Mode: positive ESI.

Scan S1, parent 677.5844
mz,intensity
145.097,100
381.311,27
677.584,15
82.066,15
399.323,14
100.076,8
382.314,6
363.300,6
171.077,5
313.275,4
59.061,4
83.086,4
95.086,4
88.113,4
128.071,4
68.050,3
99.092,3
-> Ranked ion formulas (unconfirmed): C41H77N2O5+ (92% of fragment height). By mass alone: 145.097 C6H13N2O2+, 82.066 C5H8N+. Elutes at 798 s.

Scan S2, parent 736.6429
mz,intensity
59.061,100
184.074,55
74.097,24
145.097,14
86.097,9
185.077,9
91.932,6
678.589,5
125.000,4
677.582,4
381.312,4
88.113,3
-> By mass alone: 145.097 C6H13N2O2+, 86.097 C5H12N+, 74.097 C4H12N+, 59.061 C2H7N2+. Elutes at 799 s.

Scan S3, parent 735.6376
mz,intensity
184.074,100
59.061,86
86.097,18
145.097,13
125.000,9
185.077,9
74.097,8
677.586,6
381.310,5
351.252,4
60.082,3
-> Ranked ion formulas (unconfirmed): C41H88N2O6P+ (100% of fragment height). By mass alone: 145.097 C6H13N2O2+, 86.097 C5H12N+, 74.097 C4H12N+, 59.061 C2H7N2+. Elutes at 800 s.

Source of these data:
Organism or sample type: Homo sapiens
Instrument: Q-Exactive
Preparation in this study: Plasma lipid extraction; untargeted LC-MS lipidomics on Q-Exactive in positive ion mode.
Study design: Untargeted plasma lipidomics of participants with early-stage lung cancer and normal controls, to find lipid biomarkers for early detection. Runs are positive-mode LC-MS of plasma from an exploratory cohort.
Material: plasma
Clinical group: normal control
Method: positive mode LC-MS, Q-Exactive
Data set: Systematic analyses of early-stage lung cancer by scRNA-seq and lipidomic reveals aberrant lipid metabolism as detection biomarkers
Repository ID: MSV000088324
